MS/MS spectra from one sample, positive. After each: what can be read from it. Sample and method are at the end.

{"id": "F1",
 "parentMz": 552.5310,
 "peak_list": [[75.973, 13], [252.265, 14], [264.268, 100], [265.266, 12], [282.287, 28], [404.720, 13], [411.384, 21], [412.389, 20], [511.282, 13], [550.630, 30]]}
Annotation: Composition C35H70NO3+; not identified further. This scan alone may not settle the call. Much of the strong signal is not assigned to this ion. RT 559 s.

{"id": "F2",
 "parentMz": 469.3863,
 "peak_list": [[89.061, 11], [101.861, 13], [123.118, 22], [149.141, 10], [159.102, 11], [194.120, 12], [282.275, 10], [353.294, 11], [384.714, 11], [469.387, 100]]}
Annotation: Small ions: 149.141 C5H17N4O+, 123.118 C9H15+. RT 607 s.

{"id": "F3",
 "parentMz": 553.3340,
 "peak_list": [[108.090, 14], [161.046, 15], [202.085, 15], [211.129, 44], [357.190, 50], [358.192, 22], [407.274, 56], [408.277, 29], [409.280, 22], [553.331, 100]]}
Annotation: Composition C28H50NaO9+; not identified further. This scan alone may not settle the call. RT 469 s.

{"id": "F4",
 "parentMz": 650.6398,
 "peak_list": [[247.239, 13], [262.256, 17], [264.269, 100, "C18H34N+"], [265.277, 15], [266.280, 10], [282.281, 40, "C18H36NO+"], [283.280, 11], [632.646, 10], [647.419, 11], [648.438, 9]]}
Annotation: A weak lead: Cer 42:1;O2, C42H83NO3, [M+H]+. Estimated probability 0.57. RT 644 s.

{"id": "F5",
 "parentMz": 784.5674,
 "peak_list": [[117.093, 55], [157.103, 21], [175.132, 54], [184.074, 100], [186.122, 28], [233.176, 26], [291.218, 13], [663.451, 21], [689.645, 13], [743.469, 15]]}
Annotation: Ion formula probably C44H83NO6PS+. This scan alone may not settle the call. RT 594 s.

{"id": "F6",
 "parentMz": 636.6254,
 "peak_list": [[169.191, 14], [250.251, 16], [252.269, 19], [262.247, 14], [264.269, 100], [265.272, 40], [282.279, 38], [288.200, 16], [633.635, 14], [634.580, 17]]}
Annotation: Likely the lipid Cer 41:1;O2 (C41H81NO3, [M+H]+). Much of the strong signal is not assigned to this ion. RT 628 s.

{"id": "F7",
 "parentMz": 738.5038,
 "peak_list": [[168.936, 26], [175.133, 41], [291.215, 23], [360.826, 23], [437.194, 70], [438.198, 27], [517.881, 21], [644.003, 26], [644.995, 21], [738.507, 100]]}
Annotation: Ion formula probably C41H73NO8P+. This scan alone may not settle the call. RT 371 s.

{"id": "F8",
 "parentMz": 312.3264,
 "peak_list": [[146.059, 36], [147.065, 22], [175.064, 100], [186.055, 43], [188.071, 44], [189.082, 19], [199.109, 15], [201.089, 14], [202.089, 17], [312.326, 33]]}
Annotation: Ion formula probably C20H42NO+. This scan alone may not settle the call. Much of the strong signal is not assigned to this ion. RT 594 s.

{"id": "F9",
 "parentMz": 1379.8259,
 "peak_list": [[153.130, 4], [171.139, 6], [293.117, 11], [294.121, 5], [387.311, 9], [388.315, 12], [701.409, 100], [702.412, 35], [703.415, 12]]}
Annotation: Composition C68H124NaO26+; not identified further. Another ion of the same compound would help confirm this. Much of the strong signal is not assigned to this ion. RT 456 s.

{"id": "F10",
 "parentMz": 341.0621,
 "peak_list": [[94.066, 30, "C6H8N+"], [99.048, 17], [136.039, 41, "C7H6NO2+"], [144.049, 18, "C6H10NOS+"], [145.051, 17], [146.027, 100, "C5H8NO2S+"], [159.034, 15], [172.041, 37], [196.043, 26, "C9H10NO2S+"], [206.028, 74, "C10H8NO2S+"]]}
Annotation: Ion formula probably C14H17N2O4S2+. Estimated probability 0.57. RT 258 s.

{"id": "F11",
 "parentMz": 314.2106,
 "peak_list": [[146.062, 32], [147.070, 18], [174.056, 44, "C10H8NO2+"], [175.062, 100], [176.068, 19], [186.057, 43, "C11H8NO2+"], [188.070, 40, "C11H10NO2+"], [201.074, 24], [268.168, 17, "C18H22NO+"], [314.211, 58, "C20H28NO2+ (precursor)"]]}
Annotation: C20H28NO2+; most likely C20H27NO2 as [M+H]+. No structure assigned. Estimated probability 0.78. RT 580 s.

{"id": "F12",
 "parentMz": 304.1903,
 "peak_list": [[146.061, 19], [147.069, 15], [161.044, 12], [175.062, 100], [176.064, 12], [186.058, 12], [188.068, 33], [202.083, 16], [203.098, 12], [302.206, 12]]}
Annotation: Composition C18H26NO3+; not identified further. Much of the strong signal is not assigned to this ion. RT 653 s.

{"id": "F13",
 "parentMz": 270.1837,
 "peak_list": [[91.057, 12], [112.995, 9], [130.066, 19, "C9H8N+"], [158.060, 10, "C10H8NO+"], [159.068, 100], [172.076, 31, "C11H10NO+"], [183.069, 9], [184.075, 14, "C12H10NO+"], [185.089, 9], [198.092, 17, "C13H12NO+"]]}
Annotation: Ion formula probably C18H24NO+. Class: Quinolines and derivatives. Estimated probability 0.57. RT 339 s.

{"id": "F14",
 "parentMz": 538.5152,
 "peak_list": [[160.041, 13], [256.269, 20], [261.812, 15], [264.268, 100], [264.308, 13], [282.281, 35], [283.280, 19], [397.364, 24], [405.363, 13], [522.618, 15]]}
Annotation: Composition C34H68NO3+; not identified further. This scan alone may not settle the call. Much of the strong signal is not assigned to this ion. RT 529 s.

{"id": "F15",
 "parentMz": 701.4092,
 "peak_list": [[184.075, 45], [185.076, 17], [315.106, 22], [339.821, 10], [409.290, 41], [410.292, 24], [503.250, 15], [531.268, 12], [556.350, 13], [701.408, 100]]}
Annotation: Unassigned. RT 451 s.

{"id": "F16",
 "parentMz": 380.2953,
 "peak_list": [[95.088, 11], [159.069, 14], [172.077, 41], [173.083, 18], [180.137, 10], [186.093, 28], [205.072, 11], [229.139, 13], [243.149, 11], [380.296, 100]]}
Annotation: Ion formula probably C26H38NO+. RT 494 s.

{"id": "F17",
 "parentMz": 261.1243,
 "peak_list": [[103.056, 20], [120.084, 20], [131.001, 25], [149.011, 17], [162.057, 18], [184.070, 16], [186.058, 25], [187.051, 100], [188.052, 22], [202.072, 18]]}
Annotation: Ion formula probably C14H17N2O3+. This scan alone may not settle the call. Much of the strong signal is not assigned to this ion. RT 186 s.

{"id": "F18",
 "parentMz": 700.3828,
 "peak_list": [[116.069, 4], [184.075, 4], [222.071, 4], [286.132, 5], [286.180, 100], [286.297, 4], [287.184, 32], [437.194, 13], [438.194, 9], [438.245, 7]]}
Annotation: No confident match or formula. RT 367 s.

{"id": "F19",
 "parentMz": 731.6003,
 "peak_list": [[108.088, 7], [184.075, 100], [589.530, 13, "C35H74O4P+"], [591.535, 13], [592.533, 9], [593.539, 10], [686.432, 7], [687.444, 7], [728.499, 7], [729.002, 12]]}
Annotation: Composition C41H84N2O6P+; not identified further. Class: Sphingolipids. This scan alone may not settle the call. Estimated probability 0.94. RT 559 s.

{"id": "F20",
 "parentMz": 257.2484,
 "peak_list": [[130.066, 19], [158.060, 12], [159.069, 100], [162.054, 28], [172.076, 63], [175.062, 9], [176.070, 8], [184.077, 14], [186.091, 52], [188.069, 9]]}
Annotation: Unknown. RT 338 s.

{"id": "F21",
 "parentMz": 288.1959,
 "peak_list": [[130.067, 11], [146.061, 14, "C9H8NO+"], [147.068, 17], [158.059, 8], [173.084, 7], [175.064, 100], [176.068, 15], [188.070, 34, "C11H10NO2+"], [202.088, 14, "C12H12NO2+"], [288.197, 75, "C18H26NO2+ (precursor)"]]}
Annotation: Composition C18H26NO2+; not identified further. This scan alone may not settle the call. Estimated probability 0.96. RT 406 s.

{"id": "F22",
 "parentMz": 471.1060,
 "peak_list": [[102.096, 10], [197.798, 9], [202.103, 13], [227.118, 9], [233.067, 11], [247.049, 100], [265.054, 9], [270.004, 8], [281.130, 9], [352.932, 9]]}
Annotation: Composition C26H16N4NaO4+; not identified further. This scan alone may not settle the call. Estimated probability 0.96. RT 288 s.

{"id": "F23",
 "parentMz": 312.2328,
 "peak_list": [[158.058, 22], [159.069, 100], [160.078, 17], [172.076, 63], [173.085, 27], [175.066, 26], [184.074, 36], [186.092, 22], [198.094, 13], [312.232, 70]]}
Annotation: Formula candidates: C21H30NO+ (score 0.81, explains 58%). If right, neutral C21H29NO, [M+H]+. Under C21H30NO+: fragments: 186.092 C12H12NO+, 184.074 C12H10NO+, 172.076 C11H10NO+. RT 418 s.

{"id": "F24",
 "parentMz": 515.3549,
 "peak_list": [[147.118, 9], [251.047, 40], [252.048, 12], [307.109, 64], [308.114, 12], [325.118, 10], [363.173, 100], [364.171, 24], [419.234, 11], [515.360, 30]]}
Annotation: Small ions: 147.118 C11H15+. RT 620 s.

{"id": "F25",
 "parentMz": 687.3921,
 "peak_list": [[153.128, 16, "C10H17O+"], [211.133, 12, "C12H19O3+"], [315.105, 27], [333.114, 11], [395.274, 43, "C21H40NaO5+"], [396.275, 11], [517.259, 10, "C23H42NaO11+"], [541.337, 25], [542.327, 10], [687.391, 100, "C33H60NaO13+ (precursor)"]]}
Annotation: Ion formula probably C33H60NaO13+. Estimated probability 0.57. RT 433 s.
Structure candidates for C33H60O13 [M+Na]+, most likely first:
CCCCCCCC(CC(=O)O)OC(=O)CC(CCCCCCC)OC1OC(C)C(O)C(OC2OC(C)C(O)C(O)C2CO)C1O, p=0.05
CCCCCCCC(CC(=O)OC)OC(=O)CC(CCCCCCC)OC1OC(C)C(O)C(O)C1OC1OC(C)C(O)C(O)C1O (in silico), p=0.05
not listed, p=0.90

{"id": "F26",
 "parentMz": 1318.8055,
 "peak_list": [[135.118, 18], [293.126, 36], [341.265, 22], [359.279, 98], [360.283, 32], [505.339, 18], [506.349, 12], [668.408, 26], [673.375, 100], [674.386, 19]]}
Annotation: Ion formula probably C64H120NO26+. Another ion of the same compound would help confirm this. RT 417 s.

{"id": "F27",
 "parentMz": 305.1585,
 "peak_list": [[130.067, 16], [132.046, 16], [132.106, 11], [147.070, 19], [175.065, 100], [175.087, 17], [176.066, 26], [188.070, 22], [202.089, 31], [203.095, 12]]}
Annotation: No annotation. RT 644 s.

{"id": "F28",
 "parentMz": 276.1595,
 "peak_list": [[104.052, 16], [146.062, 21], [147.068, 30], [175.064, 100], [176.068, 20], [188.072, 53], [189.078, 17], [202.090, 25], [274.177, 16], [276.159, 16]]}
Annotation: C16H22NO3+; most likely C16H21NO3 as [M+H]+. No structure assigned. RT 455 s.

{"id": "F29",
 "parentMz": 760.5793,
 "peak_list": [[101.074, 8], [135.030, 7, "C4H7O5+"], [184.074, 100, "C5H15NO4P+"], [184.885, 7], [450.322, 6], [619.533, 8, "C39H71O5+"], [623.511, 12], [624.500, 8], [661.613, 8], [758.015, 10]]}
Annotation: A weak lead: PC 34:1, C42H82NO8P, [M+H]+. This scan alone may not settle the call. Estimated probability 0.67. RT 583 s.

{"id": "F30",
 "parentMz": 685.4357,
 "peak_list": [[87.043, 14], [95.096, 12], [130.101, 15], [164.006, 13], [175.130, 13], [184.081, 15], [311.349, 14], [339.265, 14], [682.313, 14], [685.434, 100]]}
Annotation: Composition C42H63NaO4P+; not identified further. Another ion of the same compound would help confirm this. RT 568 s.

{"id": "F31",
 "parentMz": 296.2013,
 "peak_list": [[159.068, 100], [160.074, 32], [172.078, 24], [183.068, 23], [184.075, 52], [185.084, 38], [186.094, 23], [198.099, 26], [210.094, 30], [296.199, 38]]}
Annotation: Formula candidates: C20H26NO+ (score 0.29, explains 41%). RT 383 s.

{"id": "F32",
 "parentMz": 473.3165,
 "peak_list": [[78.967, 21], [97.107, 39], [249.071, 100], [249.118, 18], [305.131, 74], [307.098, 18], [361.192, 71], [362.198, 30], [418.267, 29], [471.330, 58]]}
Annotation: Composition C29H46O3P+; not identified further. This scan alone may not settle the call. Much of the strong signal is not assigned to this ion. RT 587 s.

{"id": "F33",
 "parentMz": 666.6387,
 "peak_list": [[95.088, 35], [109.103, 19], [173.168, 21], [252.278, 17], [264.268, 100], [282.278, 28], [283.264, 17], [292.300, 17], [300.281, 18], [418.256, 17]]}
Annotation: Ion formula probably C42H84NO4+. Much of the strong signal is not assigned to this ion. RT 639 s.

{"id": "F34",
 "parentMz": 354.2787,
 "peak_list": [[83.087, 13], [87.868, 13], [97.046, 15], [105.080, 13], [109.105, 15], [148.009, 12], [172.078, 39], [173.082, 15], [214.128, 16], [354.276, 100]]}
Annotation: Composition C24H36NO+; not identified further. This scan alone may not settle the call. Much of the strong signal is not assigned to this ion. RT 493 s.

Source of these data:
Study organism: Homo sapiens
Acquired on: maXis
Preparation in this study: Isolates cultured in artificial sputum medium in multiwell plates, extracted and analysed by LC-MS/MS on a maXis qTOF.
Material: culture
Medium: artificial sputum medium
Project: CF Strains ASM Media
